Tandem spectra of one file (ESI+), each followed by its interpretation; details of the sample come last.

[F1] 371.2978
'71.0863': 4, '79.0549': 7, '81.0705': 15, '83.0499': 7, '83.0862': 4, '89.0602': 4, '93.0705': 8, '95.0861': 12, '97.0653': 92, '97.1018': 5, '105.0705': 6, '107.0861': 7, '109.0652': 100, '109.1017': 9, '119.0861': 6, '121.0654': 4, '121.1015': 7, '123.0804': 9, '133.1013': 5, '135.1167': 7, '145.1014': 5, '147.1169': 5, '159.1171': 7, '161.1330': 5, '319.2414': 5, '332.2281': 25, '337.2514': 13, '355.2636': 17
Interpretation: Ion C21H40NO4+, likely [M+NH4]+ of C21H36O4; structure open. The selected precursor is its M+1 isotope peak. Elutes at 774 s.

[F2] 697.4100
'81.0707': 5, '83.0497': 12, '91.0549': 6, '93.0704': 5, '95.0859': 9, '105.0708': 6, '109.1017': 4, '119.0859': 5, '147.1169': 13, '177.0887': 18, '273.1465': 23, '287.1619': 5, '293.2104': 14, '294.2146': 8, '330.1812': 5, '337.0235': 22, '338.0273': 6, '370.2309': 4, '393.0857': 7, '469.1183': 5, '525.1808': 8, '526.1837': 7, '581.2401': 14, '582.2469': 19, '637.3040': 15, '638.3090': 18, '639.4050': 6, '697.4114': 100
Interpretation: Fragments with one fitting formula: 147.1169 C11H15+, 119.0859 C9H11+, 109.1017 C8H13+, 95.0859 C7H11+, 93.0704 C7H9+, 91.0549 C7H7+, 83.0497 C5H7O+. Commonly read as 91.0549 (benzyl or tropylium), though other structures fit. Elutes at 811 s.

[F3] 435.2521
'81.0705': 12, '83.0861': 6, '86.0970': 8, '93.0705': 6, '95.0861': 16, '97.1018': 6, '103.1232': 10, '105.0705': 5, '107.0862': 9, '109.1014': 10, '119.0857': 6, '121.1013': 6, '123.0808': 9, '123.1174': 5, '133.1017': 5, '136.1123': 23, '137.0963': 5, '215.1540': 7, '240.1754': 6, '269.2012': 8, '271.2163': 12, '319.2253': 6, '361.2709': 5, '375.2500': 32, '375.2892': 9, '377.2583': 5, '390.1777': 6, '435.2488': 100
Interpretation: Fragments with one fitting formula: 137.0963 C9H13O+, 136.1123 C9H14N+, 133.1017 C10H13+, 123.1174 C9H15+, 123.0808 C8H11O+, 121.1013 C9H13+, 119.0857 C9H11+, 109.1014 C8H13+, 107.0862 C8H11+, 105.0705 C8H9+, 103.1232 C5H15N2+, 97.1018 C7H13+, 95.0861 C7H11+, 93.0705 C7H9+, 86.0970 C5H12N+, 83.0861 C6H11+, 81.0705 C6H9+. Commonly read as 86.0970 (leucine or isoleucine immonium), though other structures fit. Ranked ion formulas (unconfirmed): C20H39N2O6S+ 0.19. Elutes at 779 s.

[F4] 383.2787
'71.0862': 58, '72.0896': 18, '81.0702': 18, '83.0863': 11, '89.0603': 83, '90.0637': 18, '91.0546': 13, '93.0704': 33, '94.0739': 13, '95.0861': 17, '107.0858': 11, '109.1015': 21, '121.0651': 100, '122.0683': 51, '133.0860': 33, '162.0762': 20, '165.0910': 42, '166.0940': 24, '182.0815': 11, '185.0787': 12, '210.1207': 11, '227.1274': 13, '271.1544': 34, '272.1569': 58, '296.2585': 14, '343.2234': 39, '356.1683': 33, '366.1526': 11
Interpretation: Fragments with one fitting formula: 162.0762 C6H12NO4+, 133.0860 C6H13O3+, 121.0651 C8H9O+, 109.1015 C8H13+, 107.0858 C8H11+, 95.0861 C7H11+, 93.0704 C7H9+, 91.0546 C7H7+, 89.0603 C4H9O2+, 81.0702 C6H9+. Commonly read as 133.0860 (polyethylene glycol unit), 89.0603 (polyethylene glycol unit), though other structures fit. Elutes at 753 s.

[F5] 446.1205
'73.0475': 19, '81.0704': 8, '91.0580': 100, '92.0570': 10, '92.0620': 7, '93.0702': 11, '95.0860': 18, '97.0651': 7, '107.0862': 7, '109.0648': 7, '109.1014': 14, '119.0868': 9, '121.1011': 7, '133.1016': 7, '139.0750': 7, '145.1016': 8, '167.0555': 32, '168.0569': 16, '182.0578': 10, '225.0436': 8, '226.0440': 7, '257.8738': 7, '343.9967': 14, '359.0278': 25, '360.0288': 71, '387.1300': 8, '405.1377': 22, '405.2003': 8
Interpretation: Fragments with one fitting formula: 145.1016 C11H13+, 133.1016 C10H13+, 121.1011 C9H13+, 109.1014 C8H13+, 109.0648 C7H9O+, 107.0862 C8H11+, 97.0651 C6H9O+, 95.0860 C7H11+, 93.0702 C7H9+, 81.0704 C6H9+. Elutes at 793 s.

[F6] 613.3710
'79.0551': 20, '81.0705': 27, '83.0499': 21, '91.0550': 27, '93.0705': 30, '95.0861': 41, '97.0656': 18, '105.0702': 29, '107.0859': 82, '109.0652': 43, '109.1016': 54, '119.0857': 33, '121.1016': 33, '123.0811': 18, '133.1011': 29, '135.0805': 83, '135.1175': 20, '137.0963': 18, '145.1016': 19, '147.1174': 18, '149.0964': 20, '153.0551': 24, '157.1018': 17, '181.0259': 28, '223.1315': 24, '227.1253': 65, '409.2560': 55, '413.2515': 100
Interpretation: Ion formula probably C36H53O8+. Elutes at 748 s.
Fragment ions: 157.1018: C12H13+; 153.0551: C8H9O3+; 149.0964: C10H13O+; 147.1174: C11H15+; 145.1016: C11H13+; 137.0963: C9H13O+; 135.1175: C10H15+; 135.0805: C9H11O+; 133.1011: C10H13+; 123.0811: C8H11O+; 121.1016: C9H13+; 119.0857: C9H11+; 109.1016: C8H13+; 109.0652: C7H9O+; 107.0859: C8H11+; 105.0702: C8H9+; 97.0656: C6H9O+; 95.0861: C7H11+; 93.0705: C7H9+; 91.0550: C7H7+; 83.0499: C5H7O+; 81.0705: C6H9+; 79.0551: C6H7+

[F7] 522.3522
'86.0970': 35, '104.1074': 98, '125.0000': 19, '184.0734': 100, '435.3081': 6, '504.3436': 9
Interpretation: Fragments with one fitting formula: 104.1074 C5H14NO+, 86.0970 C5H12N+. Commonly read as 104.1074 (choline), though other structures fit. Elutes at 816 s.

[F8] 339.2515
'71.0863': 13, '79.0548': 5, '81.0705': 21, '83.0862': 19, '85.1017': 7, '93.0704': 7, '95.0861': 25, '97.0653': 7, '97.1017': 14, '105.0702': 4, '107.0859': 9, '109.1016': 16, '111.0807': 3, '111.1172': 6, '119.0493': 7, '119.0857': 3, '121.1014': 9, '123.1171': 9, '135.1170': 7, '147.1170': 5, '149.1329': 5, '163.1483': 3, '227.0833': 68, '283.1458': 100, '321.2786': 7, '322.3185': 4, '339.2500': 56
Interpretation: Fragments with one fitting formula: 135.1170 C10H15+, 123.1171 C9H15+, 121.1014 C9H13+, 111.1172 C8H15+, 109.1016 C8H13+, 107.0859 C8H11+, 97.1017 C7H13+, 97.0653 C6H9O+, 95.0861 C7H11+, 93.0704 C7H9+, 85.1017 C6H13+, 83.0862 C6H11+, 81.0705 C6H9+. Elutes at 767 s.

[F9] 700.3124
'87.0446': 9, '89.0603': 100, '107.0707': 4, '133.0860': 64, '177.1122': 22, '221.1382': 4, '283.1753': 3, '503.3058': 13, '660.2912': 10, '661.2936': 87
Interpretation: Fragments with one fitting formula: 133.0860 C6H13O3+, 89.0603 C4H9O2+, 87.0446 C4H7O2+. Commonly read as 133.0860 (polyethylene glycol unit), 89.0603 (polyethylene glycol unit), though other structures fit. Elutes at 814 s.

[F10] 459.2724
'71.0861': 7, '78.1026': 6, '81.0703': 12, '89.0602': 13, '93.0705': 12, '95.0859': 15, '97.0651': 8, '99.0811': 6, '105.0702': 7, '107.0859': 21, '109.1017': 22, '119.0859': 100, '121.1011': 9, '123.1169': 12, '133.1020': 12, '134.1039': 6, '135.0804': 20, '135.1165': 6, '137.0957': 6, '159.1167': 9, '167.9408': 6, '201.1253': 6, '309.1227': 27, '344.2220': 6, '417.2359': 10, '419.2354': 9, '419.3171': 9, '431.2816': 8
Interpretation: Fragments with one fitting formula: 159.1167 C12H15+, 135.0804 C9H11O+, 133.1020 C10H13+, 123.1169 C9H15+, 121.1011 C9H13+, 119.0859 C9H11+, 109.1017 C8H13+, 107.0859 C8H11+, 105.0702 C8H9+, 99.0811 C6H11O+, 97.0651 C6H9O+, 95.0859 C7H11+, 93.0705 C7H9+, 89.0602 C4H9O2+, 81.0703 C6H9+, 71.0861 C5H11+. Ranked ion formulas (unconfirmed): C20H44O9P+ 0.10. Elutes at 801 s.

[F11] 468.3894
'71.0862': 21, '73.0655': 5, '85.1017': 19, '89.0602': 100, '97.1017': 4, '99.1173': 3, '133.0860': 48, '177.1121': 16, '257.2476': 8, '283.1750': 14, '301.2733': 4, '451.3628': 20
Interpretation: Tentatively Hexaethylene glycol monododecyl ether, CCCCCCCCCCCCOCCOCCOCCOCCOCCOCCO or a related isomer (C24H50O7, [M+NH4]+). Elutes at 802 s.
Structure candidates for C24H50O7 [M+NH4]+, most likely first: Hexaethylene glycol monododecyl ether, CCCCCCCCCCCCOCCOCCOCCOCCOCCOCCO: 56%; other: 44%
Fragment ions: 451.3628: C24H51O7+ (loss of NH3); 283.1750: C12H27O7+; 257.2476: C16H33O2+; 85.1017: C6H13+; 73.0655: C4H9O+; 71.0862: C5H11+

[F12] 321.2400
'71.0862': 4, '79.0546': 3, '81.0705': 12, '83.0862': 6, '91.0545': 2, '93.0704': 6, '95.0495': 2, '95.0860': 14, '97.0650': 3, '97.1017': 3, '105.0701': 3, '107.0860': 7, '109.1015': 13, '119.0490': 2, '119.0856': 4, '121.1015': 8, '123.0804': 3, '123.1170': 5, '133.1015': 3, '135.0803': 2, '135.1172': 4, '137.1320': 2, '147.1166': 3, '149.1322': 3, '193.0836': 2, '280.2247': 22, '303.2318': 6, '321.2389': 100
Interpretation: Ion formula probably C18H34NaO3+. This spectrum alone may not be enough to confirm it. Elutes at 754 s.
Fragment ions: 321.2389: precursor; 193.0836: C9H14NaO3+; 149.1322: C11H17+; 147.1166: C11H15+; 137.1320: C10H17+; 135.1172: C10H15+; 135.0803: C9H11O+; 133.1015: C10H13+; 123.1170: C9H15+; 123.0804: C8H11O+; 121.1015: C9H13+; 119.0856: C9H11+; 109.1015: C8H13+; 107.0860: C8H11+; 105.0701: C8H9+; 97.1017: C7H13+; 97.0650: C6H9O+; 95.0860: C7H11+; 95.0495: C6H7O+; 93.0704: C7H9+; 91.0545: C7H7+; 83.0862: C6H11+; 81.0705: C6H9+; 79.0546: C6H7+; 71.0862: C5H11+

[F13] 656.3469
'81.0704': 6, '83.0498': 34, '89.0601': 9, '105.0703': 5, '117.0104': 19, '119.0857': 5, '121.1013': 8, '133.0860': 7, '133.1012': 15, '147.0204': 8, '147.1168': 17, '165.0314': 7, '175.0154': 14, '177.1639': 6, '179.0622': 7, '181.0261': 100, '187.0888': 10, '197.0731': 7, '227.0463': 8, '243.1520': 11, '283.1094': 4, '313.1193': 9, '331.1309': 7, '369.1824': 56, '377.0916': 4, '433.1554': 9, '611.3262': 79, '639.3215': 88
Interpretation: Mass differences fit NH3 to 639.3215, CH3NO to 611.3262. Fragments with one fitting formula: 147.1168 C11H15+, 133.1012 C10H13+, 133.0860 C6H13O3+, 121.1013 C9H13+, 119.0857 C9H11+, 89.0601 C4H9O2+, 83.0498 C5H7O+, 81.0704 C6H9+. Elutes at 791 s.

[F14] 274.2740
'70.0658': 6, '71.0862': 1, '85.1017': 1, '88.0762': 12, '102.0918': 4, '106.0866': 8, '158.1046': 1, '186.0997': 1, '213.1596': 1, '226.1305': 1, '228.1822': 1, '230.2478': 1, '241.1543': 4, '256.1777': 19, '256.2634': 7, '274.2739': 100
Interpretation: The ion is C16H36NO2+. Elutes at 760 s.
Fragment ions: 274.2739: precursor; 256.2634: C16H34NO+ (loss of H2O); 230.2478: C14H32NO+ (loss of C2H4O); 106.0866: C4H12NO2+; 102.0918: C5H12NO+; 88.0762: C4H10NO+; 71.0862: C5H11+; 70.0658: C4H8N+

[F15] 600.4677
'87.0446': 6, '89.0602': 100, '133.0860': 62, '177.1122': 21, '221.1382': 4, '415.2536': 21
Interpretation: Likely Polidocanol, CCCCCCCCCCCCOCCOCCOCCOCCOCCOCCOCCOCCOCCO or a close isomer (C30H62O10, [M+NH4]+). Class: Organooxygen compounds. Elutes at 782 s.
Structure candidates for C30H62O10 [M+NH4]+, most likely first: Polidocanol, CCCCCCCCCCCCOCCOCCOCCOCCOCCOCCOCCOCCOCCO: 86%; other: 14%
Fragment ions: 415.2536: C18H39O10+; 177.1122: C8H17O4+; 133.0860: C6H13O3+; 89.0602: C4H9O2+; 87.0446: C4H7O2+

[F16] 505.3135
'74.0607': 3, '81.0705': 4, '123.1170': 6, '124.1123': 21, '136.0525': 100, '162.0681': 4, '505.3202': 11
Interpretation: Fragments with one fitting formula: 124.1123 C8H14N+, 123.1170 C9H15+. Elutes at 801 s.

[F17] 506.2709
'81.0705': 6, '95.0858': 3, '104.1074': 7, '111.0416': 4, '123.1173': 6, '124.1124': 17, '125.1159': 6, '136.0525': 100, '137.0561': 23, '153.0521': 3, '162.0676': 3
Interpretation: Fragments with one fitting formula: 124.1124 C8H14N+, 123.1173 C9H15+, 104.1074 C5H14NO+, 81.0705 C6H9+. Elutes at 804 s.

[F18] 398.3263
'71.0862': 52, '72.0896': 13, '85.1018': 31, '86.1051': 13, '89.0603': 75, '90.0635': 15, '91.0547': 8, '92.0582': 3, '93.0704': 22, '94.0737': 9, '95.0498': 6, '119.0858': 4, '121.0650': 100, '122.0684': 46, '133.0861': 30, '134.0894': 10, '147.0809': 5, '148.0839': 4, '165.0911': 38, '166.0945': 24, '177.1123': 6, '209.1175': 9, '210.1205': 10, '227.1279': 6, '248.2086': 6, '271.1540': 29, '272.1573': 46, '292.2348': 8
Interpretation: Ion C23H44NO4+, likely [M+NH4]+ of C23H40O4; structure open. Elutes at 778 s.
Fragment ions: 227.1279: C12H19O4+; 209.1175: C12H17O3+; 165.0911: C10H13O2+; 147.0809: C10H11O+; 121.0650: C8H9O+; 119.0858: C9H11+; 95.0498: C6H7O+; 93.0704: C7H9+; 91.0547: C7H7+; 85.1018: C6H13+; 71.0862: C5H11+

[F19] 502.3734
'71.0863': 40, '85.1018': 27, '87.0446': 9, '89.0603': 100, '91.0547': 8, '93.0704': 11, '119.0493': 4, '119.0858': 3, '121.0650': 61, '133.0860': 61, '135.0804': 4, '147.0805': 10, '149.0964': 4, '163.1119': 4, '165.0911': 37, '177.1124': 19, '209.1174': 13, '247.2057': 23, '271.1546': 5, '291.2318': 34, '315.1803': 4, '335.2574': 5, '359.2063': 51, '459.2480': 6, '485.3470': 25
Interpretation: Tentatively CCCCCCCCCc1ccc(OCCOCCOCCOCCOCCOCCO)cc1 or a related isomer (C27H48O7, [M+NH4]+). Elutes at 776 s.
Structure candidates for C27H48O7 [M+NH4]+, most likely first: CCCCCCC(C)(C)c1ccc(OCCOCCOCCOCCOCCOCCO)cc1: 21%; CCCCCCCCCc1ccc(OCCOCCOCCOCCOCCOCCO)cc1: 14%; other: 65%
Fragment ions: 485.3470: C27H49O7+ (loss of NH3); 359.2063: C18H31O7+; 315.1803: C16H27O6+; 271.1546: C14H23O5+; 247.2057: C17H27O+; 209.1174: C12H17O3+; 165.0911: C10H13O2+; 149.0964: C10H13O+; 147.0805: C10H11O+; 121.0650: C8H9O+; 93.0704: C7H9+; 91.0547: C7H7+; 87.0446: C4H7O2+; 85.1018: C6H13+; 71.0863: C5H11+

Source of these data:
Listed for the study as a whole: Fungi, Bacteria, Eukaryota
Study design: Ocean sediments from the Arctic and the Gulf of Maine were profiled by untargeted metabolomics. The runs are single environmental samples with no treatment groups.
Preparation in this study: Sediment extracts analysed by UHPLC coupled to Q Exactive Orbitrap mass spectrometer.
Material: ocean sediment
Method: UHPLC Q Exactive Orbitrap
Title: Ocean Sediments
Repository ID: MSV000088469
